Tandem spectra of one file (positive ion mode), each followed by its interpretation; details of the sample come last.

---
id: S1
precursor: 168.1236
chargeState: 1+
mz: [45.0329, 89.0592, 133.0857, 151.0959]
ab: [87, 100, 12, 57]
label: ["C2H5O+", "C4H9O2+ (*CCOCCO)", "C6H13O3+ loss of H2O + NH3", "C6H15O4+ loss of NH3"]
Result: Likely Triethylene glycol, OCCOCCOCCO (C6H14O4, [M+NH4]+). Likely class: Organooxygen compounds. Elutes at 5.7 min.
Candidates for C6H14O4 [M+NH4]+, with the chance of each: Triethylene glycol, OCCOCCOCCO, p=0.78; not listed, p=0.22

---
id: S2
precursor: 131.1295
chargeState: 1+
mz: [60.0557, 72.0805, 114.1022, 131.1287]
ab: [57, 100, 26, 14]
label: [null, "C4H10N+ loss of CH5N3", "C5H12N3+ loss of NH3", "precursor"]
Result: [M+H]+ of C5H14N4; probably Agmatine, N=C(N)NCCCCN or a near isomer. Likely class: Organonitrogen compounds. Elutes at 21.7 min.
Candidates for C5H14N4 [M+H]+, with the chance of each: Agmatine, N=C(N)NCCCCN, p=0.47; not listed, p=0.53

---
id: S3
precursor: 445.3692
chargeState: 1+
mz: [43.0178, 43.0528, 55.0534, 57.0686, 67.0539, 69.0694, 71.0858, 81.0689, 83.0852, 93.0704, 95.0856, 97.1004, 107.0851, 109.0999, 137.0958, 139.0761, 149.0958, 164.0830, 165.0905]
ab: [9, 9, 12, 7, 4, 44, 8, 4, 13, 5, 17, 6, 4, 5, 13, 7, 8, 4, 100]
label: ["C2H3O+", null, "C4H7+", null, "C5H7+", "C5H9+", "C5H11+", "C6H9+", "C6H11+", "C7H9+", "C7H11+", "C7H13+", "C8H11+", null, "C9H13O+", null, "C10H13O+", null, "C10H13O2+"]
Result: Ion C29H49O3+, likely [M+H]+ of C29H48O3; structure open. Likely class: Prenol lipids. Elutes at 3.7 min.
Candidates for C29H48O3 [M+H]+, with the chance of each: Cc1c(C)c2c(c(C)c1O)CC(=O)C(C)(CCCC(C)CCCC(C)CCCC(C)C)O2, p=0.13; Cc1c(C)c2c(c(C)c1O)CCC(C)(CCCC(C)CCCC(C)CCCC1(C)CO1)O2 (in silico), p=0.03; not listed, p=0.84

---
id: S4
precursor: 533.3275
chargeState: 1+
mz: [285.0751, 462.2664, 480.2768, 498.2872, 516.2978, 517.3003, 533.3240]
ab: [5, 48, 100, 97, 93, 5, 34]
label: [null, "C26H40NO4S+ loss of H9NO3", "C26H42NO5S+ loss of 2 H2O + NH3", "C26H44NO6S+ loss of H2O + NH3", "C26H46NO7S+ loss of NH3", null, "precursor"]
Result: [M+NH4]+ of C26H45NO7S; probably Taurocholic acid, CC(CCC(=O)NCCS(=O)(=O)O)C1CCC2C3C(O)CC4CC(O)CCC4(C)C3CC(O)C12C or a near isomer. Likely class: Steroids and steroid derivatives. Elutes at 4.3 min.
Candidates for C26H45NO7S [M+NH4]+, with the chance of each: Taurocholic acid, CC(CCC(=O)NCCS(=O)(=O)O)C1CCC2C3C(O)CC4CC(O)CCC4(C)C3CC(O)C12C, p=0.21; CC(CCC(=O)NCCS(=O)(=O)O)C1CCC2C3C(O)CC4CC(O)CCC4(C)C3(O)CCC12C, p=0.03; not listed, p=0.76

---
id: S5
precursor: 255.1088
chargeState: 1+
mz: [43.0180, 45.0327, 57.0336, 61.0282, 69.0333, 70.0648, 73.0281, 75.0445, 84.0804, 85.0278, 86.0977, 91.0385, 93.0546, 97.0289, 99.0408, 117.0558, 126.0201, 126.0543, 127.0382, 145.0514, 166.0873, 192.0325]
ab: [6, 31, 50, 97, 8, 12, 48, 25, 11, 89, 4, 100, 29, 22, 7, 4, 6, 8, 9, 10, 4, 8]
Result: Mass differences fit C6H10O5 to 93.0546, C6H12O6 to 75.0445. By mass alone: 126.0543 C6H8NO2+, 93.0546 C3H9O3+, 91.0385 C3H7O3+, 85.0278 C4H5O2+, 84.0804 C5H10N+, 73.0281 C3H5O2+, 70.0648 C4H8N+, 69.0333 C4H5O+, 61.0282 C2H5O2+, 57.0336 C3H5O+, 43.0180 C2H3O+. Elutes at 18.2 min.

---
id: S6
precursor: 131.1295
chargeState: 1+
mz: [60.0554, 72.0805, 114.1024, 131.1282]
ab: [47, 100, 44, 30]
label: [null, "C4H10N+ loss of CH5N3", "C5H12N3+ loss of NH3", "precursor"]
Result: [M+H]+ of C5H14N4; probably Agmatine, N=C(N)NCCCCN or a near isomer. Likely class: Organonitrogen compounds. Elutes at 19.6 min.
Candidates for C5H14N4 [M+H]+, with the chance of each: Agmatine, N=C(N)NCCCCN, p=0.47; not listed, p=0.53

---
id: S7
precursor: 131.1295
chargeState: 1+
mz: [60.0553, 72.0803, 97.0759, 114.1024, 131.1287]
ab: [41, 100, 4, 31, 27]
label: [null, "C4H10N+ loss of CH5N3", null, "C5H12N3+ loss of NH3", "precursor"]
Result: [M+H]+ of C5H14N4; probably Agmatine, N=C(N)NCCCCN or a near isomer. Likely class: Organonitrogen compounds. Elutes at 17.0 min.
Candidates for C5H14N4 [M+H]+, with the chance of each: Agmatine, N=C(N)NCCCCN, p=0.47; not listed, p=0.53

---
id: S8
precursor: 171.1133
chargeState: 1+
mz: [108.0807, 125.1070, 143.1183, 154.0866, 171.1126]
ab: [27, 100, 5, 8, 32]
label: ["C7H10N+ loss of CH5NO2", "C7H13N2+ loss of CH2O2", "C7H15N2O+ loss of CO", "C8H12NO2+ loss of NH3", "precursor"]
Result: Ion C8H15N2O2+, likely [M+H]+ of C8H14N2O2; structure open. Likely class: Carboxylic acids and derivatives. Elutes at 21.8 min.

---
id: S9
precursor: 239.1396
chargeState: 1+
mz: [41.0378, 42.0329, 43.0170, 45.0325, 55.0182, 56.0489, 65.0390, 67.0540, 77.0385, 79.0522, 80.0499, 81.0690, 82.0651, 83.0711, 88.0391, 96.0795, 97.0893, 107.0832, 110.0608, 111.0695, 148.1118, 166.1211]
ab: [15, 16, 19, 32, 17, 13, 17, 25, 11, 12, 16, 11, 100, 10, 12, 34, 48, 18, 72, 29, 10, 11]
label: ["C3H5+", "C2H4N+", "C2H3O+", "C2H5O+", "C3H3O+", "C3H6N+", "C5H5+", "C5H7+", "C6H5+", null, "C5H6N+", "C6H9+", "C5H8N+", null, "C3H6NO2+", null, null, null, "C6H8NO+", null, "C10H14N+ loss of C2H5NO3", null]
Result: Ion formula probably C12H19N2O3+. Elutes at 7.1 min.

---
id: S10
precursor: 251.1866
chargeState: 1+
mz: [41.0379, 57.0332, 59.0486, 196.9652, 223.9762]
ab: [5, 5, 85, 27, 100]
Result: Ion C12H27O5+, likely [M+H]+ of C12H26O5; structure open. Some main peaks are unassigned, so the spectrum may be mixed. Elutes at 4.0 min.

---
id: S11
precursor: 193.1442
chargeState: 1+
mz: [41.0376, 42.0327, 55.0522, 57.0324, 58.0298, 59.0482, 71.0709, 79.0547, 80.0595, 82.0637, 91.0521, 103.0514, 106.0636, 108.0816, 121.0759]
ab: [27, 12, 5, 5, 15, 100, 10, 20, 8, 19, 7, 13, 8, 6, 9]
label: ["C3H5+", null, null, "C3H5O+", null, "C3H7O+", null, "C6H7+", null, null, null, null, null, null, null]
Result: Ion C9H21O4+, likely [M+H]+ of C9H20O4; structure open. Elutes at 4.9 min.
Candidates for C9H20O4 [M+H]+, with the chance of each: 1-[2-(1-hydroxypropoxy)propoxy]propan-1-ol, CCC(O)OCC(C)OC(O)CC, p=0.13; 2-[2-(2-hydroxypropoxy)propoxy]propan-1-ol, CC(O)COC(C)COC(C)CO, p=0.09; not listed, p=0.78

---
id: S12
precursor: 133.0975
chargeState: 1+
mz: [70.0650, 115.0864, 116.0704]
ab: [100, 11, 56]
label: ["C4H8N+ loss of CH5NO2", "C5H11N2O+ loss of H2O", "C5H10NO2+ loss of NH3"]
Result: Likely Ornithine, NCCCC(N)C(=O)O (C5H12N2O2, [M+H]+). Likely class: Carboxylic acids and derivatives. Elutes at 24.2 min.
Candidates for C5H12N2O2 [M+H]+, with the chance of each: Ornithine, NCCCC(N)C(=O)O, p=0.83; not listed, p=0.17

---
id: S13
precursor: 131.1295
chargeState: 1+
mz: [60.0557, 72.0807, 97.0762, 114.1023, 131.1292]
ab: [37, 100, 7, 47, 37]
label: [null, "C4H10N+ loss of CH5N3", null, "C5H12N3+ loss of NH3", "precursor"]
Result: [M+H]+ of C5H14N4; probably Agmatine, N=C(N)NCCCCN or a near isomer. Likely class: Organonitrogen compounds. Elutes at 23.7 min.
Candidates for C5H14N4 [M+H]+, with the chance of each: Agmatine, N=C(N)NCCCCN, p=0.47; not listed, p=0.53

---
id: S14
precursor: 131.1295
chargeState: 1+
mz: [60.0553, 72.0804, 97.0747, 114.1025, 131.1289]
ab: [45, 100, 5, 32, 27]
label: [null, "C4H10N+ loss of CH5N3", null, "C5H12N3+ loss of NH3", "precursor"]
Result: [M+H]+ of C5H14N4; probably Agmatine, N=C(N)NCCCCN or a near isomer. Likely class: Organonitrogen compounds. Elutes at 15.0 min.
Candidates for C5H14N4 [M+H]+, with the chance of each: Agmatine, N=C(N)NCCCCN, p=0.47; not listed, p=0.53

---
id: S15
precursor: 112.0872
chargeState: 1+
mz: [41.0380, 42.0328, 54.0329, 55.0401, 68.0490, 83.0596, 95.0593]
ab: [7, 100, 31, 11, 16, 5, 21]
label: ["C3H5+ loss of C2H5N3", "C2H4N+ loss of C3H6N2", "C3H4N+ loss of C2H6N2", null, "C4H6N+ loss of CH4N2", "C4H7N2+ loss of CH3N", "C5H7N2+ loss of NH3"]
Result: Ion C5H10N3+, likely [M+H]+ of C5H9N3; structure open. This scan alone may not settle the call. Elutes at 30.8 min.
Candidates for C5H9N3 [M+H]+, with the chance of each: Histamine, NCCc1c[nH]cn1, p=0.13; not listed, p=0.87

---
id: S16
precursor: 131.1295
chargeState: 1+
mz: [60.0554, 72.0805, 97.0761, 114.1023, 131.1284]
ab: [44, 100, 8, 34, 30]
label: [null, "C4H10N+ loss of CH5N3", null, "C5H12N3+ loss of NH3", "precursor"]
Result: [M+H]+ of C5H14N4; probably Agmatine, N=C(N)NCCCCN or a near isomer. Likely class: Organonitrogen compounds. Elutes at 17.8 min.
Candidates for C5H14N4 [M+H]+, with the chance of each: Agmatine, N=C(N)NCCCCN, p=0.47; not listed, p=0.53

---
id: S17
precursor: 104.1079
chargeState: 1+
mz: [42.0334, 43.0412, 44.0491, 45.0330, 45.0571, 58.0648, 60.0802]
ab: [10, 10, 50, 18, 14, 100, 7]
label: ["C2H4N+ loss of C3H10O", null, "C2H6N+ loss of C3H8O", "C2H5O+ loss of C3H9N", null, "C3H8N+ dimethyliminium", "C3H10N+ protonated trimethylamine"]
Result: Likely Choline, C[N+](C)(C)CCO (C5H14NO, [M]+). Likely class: Organonitrogen compounds. Elutes at 21.6 min.
Candidates for C5H14NO [M]+, with the chance of each: Choline, C[N+](C)(C)CCO, p=0.89; not listed, p=0.11

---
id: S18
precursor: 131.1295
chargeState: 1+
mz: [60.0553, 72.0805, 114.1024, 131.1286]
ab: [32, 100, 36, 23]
label: [null, "C4H10N+ loss of CH5N3", "C5H12N3+ loss of NH3", "precursor"]
Result: [M+H]+ of C5H14N4; probably Agmatine, N=C(N)NCCCCN or a near isomer. Likely class: Organonitrogen compounds. Elutes at 15.9 min.
Candidates for C5H14N4 [M+H]+, with the chance of each: Agmatine, N=C(N)NCCCCN, p=0.47; not listed, p=0.53

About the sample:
Organism or sample type: Mus musculus
Mass spectrometer: Agilent 6545 series quadrupole
Sample: time: day 9; strain: C57BL/6; mouse group: B; material: feces
Dataset: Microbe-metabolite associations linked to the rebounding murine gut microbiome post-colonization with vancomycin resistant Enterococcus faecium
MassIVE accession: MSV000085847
